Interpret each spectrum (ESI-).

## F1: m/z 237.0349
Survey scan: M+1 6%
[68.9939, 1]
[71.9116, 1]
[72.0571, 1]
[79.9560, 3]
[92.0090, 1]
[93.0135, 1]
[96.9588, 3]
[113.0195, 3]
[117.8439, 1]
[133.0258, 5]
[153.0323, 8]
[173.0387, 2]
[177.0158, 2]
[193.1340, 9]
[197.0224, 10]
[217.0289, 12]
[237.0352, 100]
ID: Losses from the precursor: HF to 217.0289. Retention 87 s. Collision energy 35.

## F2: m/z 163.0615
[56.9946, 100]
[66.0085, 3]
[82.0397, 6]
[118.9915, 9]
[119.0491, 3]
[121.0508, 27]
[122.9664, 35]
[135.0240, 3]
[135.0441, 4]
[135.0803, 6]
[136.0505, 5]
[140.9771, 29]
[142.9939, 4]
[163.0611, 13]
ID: Ion formula probably C6H11O5-. This spectrum alone may not be enough to confirm it. Some main peaks are unassigned, so the spectrum may be mixed. Retention 112 s. Collision energy 35.

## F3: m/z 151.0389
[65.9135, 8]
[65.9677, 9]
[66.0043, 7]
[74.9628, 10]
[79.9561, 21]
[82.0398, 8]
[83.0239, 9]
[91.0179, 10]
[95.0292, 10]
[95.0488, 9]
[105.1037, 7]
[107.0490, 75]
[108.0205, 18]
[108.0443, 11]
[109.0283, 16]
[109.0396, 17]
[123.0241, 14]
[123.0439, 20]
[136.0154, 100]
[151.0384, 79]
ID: Losses from the precursor: CO to 123.0439, C2H2O to 109.0283, CO2 to 107.0490. By mass alone: 108.0205 C4H2N3O-. Retention 131 s. Collision energy 35.

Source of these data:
Instrument: Q Exactive
Preparation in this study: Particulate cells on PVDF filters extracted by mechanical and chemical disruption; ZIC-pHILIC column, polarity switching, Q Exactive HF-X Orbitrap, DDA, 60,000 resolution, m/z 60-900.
Setting: Puget Sound seawater, 8 m depth, summer
Method: HILIC negative mode DDA
Time: 6 hours
Dose: 90 nM
Treatment: 13C7,15N-labelled homarine
Latitude and longitude as deposited: 48.15 N, 123.01 W
Material: marine particulate matter on filter
Study: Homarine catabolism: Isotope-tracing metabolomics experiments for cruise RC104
